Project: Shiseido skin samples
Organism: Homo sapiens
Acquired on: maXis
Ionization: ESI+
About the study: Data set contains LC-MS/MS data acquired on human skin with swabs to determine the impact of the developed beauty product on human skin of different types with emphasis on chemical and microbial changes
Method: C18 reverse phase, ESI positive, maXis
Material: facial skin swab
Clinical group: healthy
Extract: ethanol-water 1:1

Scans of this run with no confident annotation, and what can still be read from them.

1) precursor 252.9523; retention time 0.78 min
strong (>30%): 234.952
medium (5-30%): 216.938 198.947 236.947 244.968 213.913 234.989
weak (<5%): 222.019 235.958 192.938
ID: Reads as inorganic or metal-containing ion.

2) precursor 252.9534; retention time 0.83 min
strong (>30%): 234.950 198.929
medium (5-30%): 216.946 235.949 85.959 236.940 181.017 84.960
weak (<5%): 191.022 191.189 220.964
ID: Reads as inorganic or metal-containing ion.

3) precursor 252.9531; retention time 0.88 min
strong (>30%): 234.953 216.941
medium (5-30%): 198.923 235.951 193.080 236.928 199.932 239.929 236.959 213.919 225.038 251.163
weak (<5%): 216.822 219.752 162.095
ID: Reads as inorganic or metal-containing ion.

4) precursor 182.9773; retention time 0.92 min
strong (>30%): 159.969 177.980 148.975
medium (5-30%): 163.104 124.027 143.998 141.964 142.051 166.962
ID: Reads as inorganic or metal-containing ion. This scan alone may not settle the call.

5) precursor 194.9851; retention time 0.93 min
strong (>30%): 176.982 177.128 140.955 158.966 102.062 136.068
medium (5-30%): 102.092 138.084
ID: Reads as inorganic or metal-containing ion. This scan alone may not settle the call.

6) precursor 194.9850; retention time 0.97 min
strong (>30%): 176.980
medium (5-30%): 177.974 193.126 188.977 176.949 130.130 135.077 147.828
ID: Reads as inorganic or metal-containing ion. This scan alone may not settle the call.

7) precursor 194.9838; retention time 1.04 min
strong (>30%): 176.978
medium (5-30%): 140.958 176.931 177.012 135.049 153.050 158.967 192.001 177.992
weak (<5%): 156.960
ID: Reads as inorganic or metal-containing ion. This scan alone may not settle the call.

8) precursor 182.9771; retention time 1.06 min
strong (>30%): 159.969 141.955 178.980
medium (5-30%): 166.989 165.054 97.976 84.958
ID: Reads as inorganic or metal-containing ion. This scan alone may not settle the call.

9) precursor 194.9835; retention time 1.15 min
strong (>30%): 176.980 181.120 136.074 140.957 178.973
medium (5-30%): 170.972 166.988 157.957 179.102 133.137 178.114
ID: Reads as inorganic or metal-containing ion. This scan alone may not settle the call.

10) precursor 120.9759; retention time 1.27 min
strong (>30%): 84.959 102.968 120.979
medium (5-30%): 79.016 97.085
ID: Reads as inorganic or metal-containing ion. This scan alone may not settle the call.

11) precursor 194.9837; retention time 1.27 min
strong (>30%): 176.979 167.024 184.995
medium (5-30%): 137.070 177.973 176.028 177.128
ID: Reads as inorganic or metal-containing ion. This scan alone may not settle the call.

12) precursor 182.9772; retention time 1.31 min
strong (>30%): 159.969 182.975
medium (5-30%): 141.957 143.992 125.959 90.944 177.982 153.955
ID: Reads as inorganic or metal-containing ion.

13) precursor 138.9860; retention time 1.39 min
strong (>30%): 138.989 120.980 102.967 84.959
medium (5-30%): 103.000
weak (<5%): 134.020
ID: Reads as inorganic or metal-containing ion. This scan alone may not settle the call.

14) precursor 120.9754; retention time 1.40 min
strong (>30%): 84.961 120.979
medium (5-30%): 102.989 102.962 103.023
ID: Reads as inorganic or metal-containing ion. This scan alone may not settle the call.

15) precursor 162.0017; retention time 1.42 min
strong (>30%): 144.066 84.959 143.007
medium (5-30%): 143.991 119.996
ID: Reads as inorganic or metal-containing ion. This scan alone may not settle the call.

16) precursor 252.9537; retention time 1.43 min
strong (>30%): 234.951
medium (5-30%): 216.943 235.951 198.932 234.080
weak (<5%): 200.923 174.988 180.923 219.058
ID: Reads as inorganic or metal-containing ion.
